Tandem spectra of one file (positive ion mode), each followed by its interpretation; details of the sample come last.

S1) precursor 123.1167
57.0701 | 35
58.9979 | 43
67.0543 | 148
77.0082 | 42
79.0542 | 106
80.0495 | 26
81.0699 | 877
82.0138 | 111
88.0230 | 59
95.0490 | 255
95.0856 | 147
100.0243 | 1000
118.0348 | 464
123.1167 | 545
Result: Ion formula probably C9H15+. Retention time: 11.5 min.

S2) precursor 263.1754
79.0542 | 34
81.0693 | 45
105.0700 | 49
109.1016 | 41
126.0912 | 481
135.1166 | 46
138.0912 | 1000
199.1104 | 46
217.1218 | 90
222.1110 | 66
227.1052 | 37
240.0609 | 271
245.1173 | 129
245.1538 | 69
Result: Tentative formulas, best first: C15H23N2O2+ (score 0.53, explains 63%). If C15H23N2O2+: main product ions: 217.1218 C14H17O2+, 138.0912 C8H12NO+, 135.1166 C10H15+, 126.0912 C7H12NO+, 109.1016 C8H13+, 105.0700 C8H9+, 81.0693 C6H9+. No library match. Retention time: 11.6 min.

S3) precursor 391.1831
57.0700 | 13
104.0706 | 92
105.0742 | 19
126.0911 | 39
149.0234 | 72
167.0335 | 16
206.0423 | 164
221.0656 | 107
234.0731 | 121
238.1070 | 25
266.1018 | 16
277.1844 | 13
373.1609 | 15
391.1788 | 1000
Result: Low-mass fragments fit 126.0911 C7H12NO+, 104.0706 C4H10NO2+, 57.0700 C4H9+. No confident formula. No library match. Retention time: 11.6 min.

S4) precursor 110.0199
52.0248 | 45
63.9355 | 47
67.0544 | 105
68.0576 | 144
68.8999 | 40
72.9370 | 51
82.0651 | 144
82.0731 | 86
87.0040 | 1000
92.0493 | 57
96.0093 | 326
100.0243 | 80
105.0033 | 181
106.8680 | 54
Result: Likely magnesium adduct ion: MgC2H4N3O+. Retention time: 11.6 min.

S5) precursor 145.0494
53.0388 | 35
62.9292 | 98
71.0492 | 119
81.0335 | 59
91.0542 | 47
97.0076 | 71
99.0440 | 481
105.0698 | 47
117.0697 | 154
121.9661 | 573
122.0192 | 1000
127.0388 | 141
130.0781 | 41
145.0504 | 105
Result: The ion is C6H9O4+. Retention time: 11.6 min.

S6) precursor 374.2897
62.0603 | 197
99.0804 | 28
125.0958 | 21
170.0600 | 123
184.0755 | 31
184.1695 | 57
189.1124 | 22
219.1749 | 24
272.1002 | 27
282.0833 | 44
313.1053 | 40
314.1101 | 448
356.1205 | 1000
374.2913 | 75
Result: Ion formula probably C20H40NO5+. The call may need more than this one scan. Some main peaks are unassigned, so the spectrum may be mixed. Retention time: 11.5 min.

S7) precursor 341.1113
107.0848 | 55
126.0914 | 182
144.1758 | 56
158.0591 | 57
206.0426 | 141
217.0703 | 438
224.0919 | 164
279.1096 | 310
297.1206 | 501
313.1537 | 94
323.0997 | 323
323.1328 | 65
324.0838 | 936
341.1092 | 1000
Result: Precursor loses NH3 to 324.0838, CO2 to 297.1206. Low-mass fragments fit 126.0914 C7H12NO+. Tentative formulas, best first: C16H18N2NaO5+ (score 0.44, explains 70%); C13H22KN2O6+ (score 0.09, explains 70%). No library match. Retention time: 11.4 min.

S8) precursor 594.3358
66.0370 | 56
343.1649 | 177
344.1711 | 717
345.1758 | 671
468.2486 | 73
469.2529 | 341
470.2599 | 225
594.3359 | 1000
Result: Ion formula probably C33H45N4O6+. The selected precursor is its M+1 isotope peak. Retention time: 11.5 min.

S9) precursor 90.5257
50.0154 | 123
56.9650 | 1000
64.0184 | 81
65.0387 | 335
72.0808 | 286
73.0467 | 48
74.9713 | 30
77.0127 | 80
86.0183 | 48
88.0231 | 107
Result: No confident formula. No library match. Retention time: 11.5 min.

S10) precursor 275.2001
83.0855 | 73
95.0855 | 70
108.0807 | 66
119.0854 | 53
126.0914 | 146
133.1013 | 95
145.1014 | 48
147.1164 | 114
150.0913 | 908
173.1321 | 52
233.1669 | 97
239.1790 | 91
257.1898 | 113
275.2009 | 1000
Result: Ion formula probably C18H27O2+. Retention time: 11.7 min.

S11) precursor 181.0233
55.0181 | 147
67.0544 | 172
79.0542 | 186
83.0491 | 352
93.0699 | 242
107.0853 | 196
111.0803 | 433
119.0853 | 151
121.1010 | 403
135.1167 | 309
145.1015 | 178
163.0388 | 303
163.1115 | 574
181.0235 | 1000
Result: Low-mass fragments fit 55.0181 C3H3O+. No confident formula. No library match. Retention time: 11.6 min.

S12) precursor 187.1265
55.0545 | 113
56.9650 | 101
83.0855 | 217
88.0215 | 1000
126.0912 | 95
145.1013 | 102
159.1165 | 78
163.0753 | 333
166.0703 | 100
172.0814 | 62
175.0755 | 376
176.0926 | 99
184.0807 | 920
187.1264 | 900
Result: The ion is C9H19N2S+. A better scan would help confirm this. Retention time: 11.6 min.

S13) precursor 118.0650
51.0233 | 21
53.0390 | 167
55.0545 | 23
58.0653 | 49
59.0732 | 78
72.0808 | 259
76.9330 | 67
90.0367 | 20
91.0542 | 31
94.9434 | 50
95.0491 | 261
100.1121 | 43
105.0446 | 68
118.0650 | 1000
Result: The ion is C8H8N+. Retention time: 11.6 min.

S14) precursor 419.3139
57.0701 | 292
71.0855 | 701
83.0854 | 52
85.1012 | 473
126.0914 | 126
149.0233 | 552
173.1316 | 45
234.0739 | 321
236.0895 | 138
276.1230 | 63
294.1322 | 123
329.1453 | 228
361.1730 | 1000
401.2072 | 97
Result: Ion formula probably C26H43O4+. A better scan would help confirm this. Retention time: 11.5 min.
Structure candidates for C26H42O4 [M+H]+, most likely first: Diisononyl phthalate, CC(C)CCCCCCOC(=O)c1ccccc1C(=O)OCCCCCCC(C)C (30%); Bis(3,5,5-trimethylhexyl) phthalate, CC(CCOC(=O)c1ccccc1C(=O)OCCC(C)CC(C)(C)C)CC(C)(C)C (3%); none of these (67%)
Peaks: 173.1316 = C13H17+; 149.0233 = C8H5O3+; 85.1012 = C6H13+; 83.0854 = C6H11+; 71.0855 = C5H11+; 57.0701 = C4H9+

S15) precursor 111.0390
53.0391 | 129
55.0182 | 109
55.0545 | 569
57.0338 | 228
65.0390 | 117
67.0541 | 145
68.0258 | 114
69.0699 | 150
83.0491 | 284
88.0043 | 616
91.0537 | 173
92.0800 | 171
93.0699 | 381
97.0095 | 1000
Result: No confident formula. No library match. Retention time: 11.5 min.

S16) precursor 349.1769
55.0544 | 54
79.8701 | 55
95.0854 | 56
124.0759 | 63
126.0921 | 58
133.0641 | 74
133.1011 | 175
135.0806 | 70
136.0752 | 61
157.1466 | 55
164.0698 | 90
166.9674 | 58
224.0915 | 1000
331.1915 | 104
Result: Ion formula probably C18H25N2O5+. A better scan would help confirm this. Retention time: 11.5 min.
Peaks: 224.0915 = C11H14NO4+ (loss of C7H11NO); 164.0698 = C9H10NO2+ (loss of C9H15NO3); 136.0752 = C8H10NO+; 135.0806 = C9H11O+; 133.1011 = C10H13+; 133.0641 = C9H9O+; 126.0921 = C7H12NO+; 124.0759 = C7H10NO+; 95.0854 = C7H11+; 55.0544 = C4H7+

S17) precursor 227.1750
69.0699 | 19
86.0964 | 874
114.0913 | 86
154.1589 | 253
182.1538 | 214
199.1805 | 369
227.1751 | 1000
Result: [M+H]+ of C12H22N2O2; a weak lead is Cyclo(L-leucyl-leucyl), CC(C)CC1NC(=O)C(CC(C)C)NC1=O or something close to it. Likely class: Carboxylic acids and derivatives. Retention time: 11.7 min.
Structure candidates for C12H22N2O2 [M+H]+, most likely first: Cyclo(L-leucyl-leucyl), CC(C)CC1NC(=O)C(CC(C)C)NC1=O (51%); Cyclo-(Leu-Ile), CCC(C)C1N=C(O)C(CC(C)C)N=C1O (4%); none of these (45%)
Peaks: 227.1751 = C12H23N2O2+ precursor; 199.1805 = C11H23N2O+ (loss of CO); 182.1538 = C11H20NO+ (loss of CH3NO); 154.1589 = C10H20N+ (loss of C2H3NO2); 114.0913 = C6H12NO+ (loss of C6H11NO); 86.0964 = C5H12N+ (loss of C7H11NO2)

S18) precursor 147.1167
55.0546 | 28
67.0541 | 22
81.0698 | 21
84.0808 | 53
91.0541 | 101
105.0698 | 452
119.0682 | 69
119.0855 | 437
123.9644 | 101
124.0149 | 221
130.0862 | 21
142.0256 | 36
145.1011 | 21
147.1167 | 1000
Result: Precursor loses C2H4 to 119.0855, C3H6 to 105.0698, C4H8 to 91.0541. Low-mass fragments fit 119.0855 C9H11+, 105.0698 C8H9+, 91.0541 C7H7+, 55.0546 C4H7+. Commonly read as 91.0541 (benzyl or tropylium), though other structures fit. No confident formula. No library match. Retention time: 11.4 min.

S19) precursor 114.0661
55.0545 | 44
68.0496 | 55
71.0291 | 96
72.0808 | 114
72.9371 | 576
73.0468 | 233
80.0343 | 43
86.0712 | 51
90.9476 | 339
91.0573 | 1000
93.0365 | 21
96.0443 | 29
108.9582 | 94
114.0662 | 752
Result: Ion formula probably C4H8N3O+. The call may need more than this one scan. Some main peaks are unassigned, so the spectrum may be mixed. Retention time: 11.5 min.

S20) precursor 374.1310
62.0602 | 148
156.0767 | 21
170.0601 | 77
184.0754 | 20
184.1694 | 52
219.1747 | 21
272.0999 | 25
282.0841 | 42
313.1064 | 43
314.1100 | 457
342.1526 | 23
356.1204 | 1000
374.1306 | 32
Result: Precursor loses H2O to 356.1204, C2H4O2 to 314.1100. Low-mass fragments fit 62.0602 C2H8NO+. Tentative formulas, best first: C16H21N3NaO6+ (score 0.36, explains 86%). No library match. Retention time: 11.5 min.

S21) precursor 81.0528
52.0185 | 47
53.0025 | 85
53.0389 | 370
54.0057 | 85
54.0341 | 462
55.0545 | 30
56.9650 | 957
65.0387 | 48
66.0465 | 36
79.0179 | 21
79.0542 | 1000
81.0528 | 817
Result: No confident formula. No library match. Retention time: 11.6 min.

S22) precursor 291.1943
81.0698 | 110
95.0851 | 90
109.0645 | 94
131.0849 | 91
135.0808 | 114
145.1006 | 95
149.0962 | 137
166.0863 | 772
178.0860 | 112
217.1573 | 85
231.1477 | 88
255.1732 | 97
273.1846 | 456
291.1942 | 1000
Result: The ion is C18H27O3+. Retention time: 11.5 min.
Peaks: 291.1942 = C18H27O3+ precursor; 273.1846 = C18H25O2+ (loss of H2O); 149.0962 = C10H13O+ (loss of C8H14O2); 145.1006 = C11H13+ (loss of C7H14O3); 135.0808 = C9H11O+ (loss of C9H16O2); 131.0849 = C10H11+ (loss of C8H16O3); 109.0645 = C7H9O+ (loss of C11H18O2); 95.0851 = C7H11+ (loss of C11H16O3); 81.0698 = C6H9+

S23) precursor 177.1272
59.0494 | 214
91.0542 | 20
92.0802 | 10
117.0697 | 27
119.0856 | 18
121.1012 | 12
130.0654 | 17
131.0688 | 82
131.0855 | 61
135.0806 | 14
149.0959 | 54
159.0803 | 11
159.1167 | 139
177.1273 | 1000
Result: Ion C12H17O+, likely [M+H]+ of C12H16O; structure open. Retention time: 11.6 min.
Peaks: 177.1273 = C12H17O+ precursor; 159.1167 = C12H15+ (loss of H2O); 149.0959 = C10H13O+ (loss of C2H4); 135.0806 = C9H11O+ (loss of C3H6); 131.0855 = C10H11+ (loss of C2H6O); 121.1012 = C9H13+ (loss of C3H4O); 119.0856 = C9H11+ (loss of C3H6O); 117.0697 = C9H9+ (loss of C3H8O); 91.0542 = C7H7+ (loss of C5H10O); 59.0494 = C3H7O+ (loss of C9H10)

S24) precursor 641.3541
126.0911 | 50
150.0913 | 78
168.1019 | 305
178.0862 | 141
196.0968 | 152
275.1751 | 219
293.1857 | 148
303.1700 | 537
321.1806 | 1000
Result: The ion at 321.1806 would be the monomer if this is a proton-bound dimer. Low-mass fragments fit 150.0913 C9H12NO+, 126.0911 C7H12NO+. Tentative formulas, best first: C34H49N4O8+ (score 0.17, explains 100%). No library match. Retention time: 11.6 min.

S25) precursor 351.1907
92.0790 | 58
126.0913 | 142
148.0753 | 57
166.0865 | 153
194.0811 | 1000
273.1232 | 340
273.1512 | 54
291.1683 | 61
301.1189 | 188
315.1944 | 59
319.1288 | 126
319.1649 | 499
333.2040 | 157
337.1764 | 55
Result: Ion formula probably C18H27N2O5+. Retention time: 11.6 min.
Peaks: 337.1764 = C17H25N2O5+ (loss of CH2); 319.1649 = C17H23N2O4+ (loss of CH4O); 273.1232 = C15H17N2O3+ (loss of C3H10O2); 194.0811 = C10H12NO3+ (loss of C8H15NO2); 166.0865 = C9H12NO2+ (loss of C9H15NO3); 148.0753 = C9H10NO+; 126.0913 = C7H12NO+

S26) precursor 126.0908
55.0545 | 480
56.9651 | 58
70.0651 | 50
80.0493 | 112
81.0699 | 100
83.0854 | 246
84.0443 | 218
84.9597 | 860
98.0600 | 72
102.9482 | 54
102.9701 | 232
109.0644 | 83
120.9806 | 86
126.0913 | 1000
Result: Ion C7H12NO+, likely [M+H]+ of C7H11NO; structure open. Retention time: 11.6 min.

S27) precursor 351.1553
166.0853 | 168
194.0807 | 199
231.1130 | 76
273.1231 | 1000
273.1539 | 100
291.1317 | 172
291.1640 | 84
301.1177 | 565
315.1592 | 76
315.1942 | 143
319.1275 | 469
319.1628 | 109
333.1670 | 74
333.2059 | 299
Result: Tentative formulas, best first: C17H23N2O6+ (score 0.17, explains 48%). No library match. Retention time: 11.6 min.

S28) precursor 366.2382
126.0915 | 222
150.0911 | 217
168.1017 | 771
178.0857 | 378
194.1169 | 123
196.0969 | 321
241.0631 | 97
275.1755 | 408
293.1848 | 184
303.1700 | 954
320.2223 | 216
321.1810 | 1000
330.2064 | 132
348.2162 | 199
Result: Precursor loses C2H7N to 321.1810, C3H9NO2 to 275.1755. Tentative formulas, best first: C19H32N3O4+ (score 0.67, explains 72%). The first would be C19H31N3O4 as [M+H]+. If C19H32N3O4+: peaks explained: 321.1810 C17H25N2O4+, 303.1700 C17H23N2O3+, 293.1848 C16H25N2O3+, 275.1755 C16H23N2O2+, 196.0969 C10H14NO3+, 194.1169 C11H16NO2+, 178.0857 C10H12NO2+, 168.1017 C9H14NO2+, 150.0911 C9H12NO+, 126.0915 C7H12NO+. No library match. Retention time: 11.6 min.

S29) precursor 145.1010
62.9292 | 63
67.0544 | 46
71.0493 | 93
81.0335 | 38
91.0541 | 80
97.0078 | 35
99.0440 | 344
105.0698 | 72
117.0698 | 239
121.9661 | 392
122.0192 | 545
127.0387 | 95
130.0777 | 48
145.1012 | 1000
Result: Ion formula probably C11H13+. Some main peaks are unassigned, so the spectrum may be mixed. Retention time: 11.6 min.

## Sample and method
Organism or sample type: Homo sapiens
Preparation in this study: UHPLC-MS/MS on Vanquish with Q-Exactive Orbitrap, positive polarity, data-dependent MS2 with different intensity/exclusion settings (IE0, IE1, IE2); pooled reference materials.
Material: stool
Method: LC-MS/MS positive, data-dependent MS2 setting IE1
Extract: wet
Treatment: vegan diet
Title: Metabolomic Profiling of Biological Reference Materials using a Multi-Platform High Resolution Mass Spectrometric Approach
Keywords: Metabolomics, Biofluid
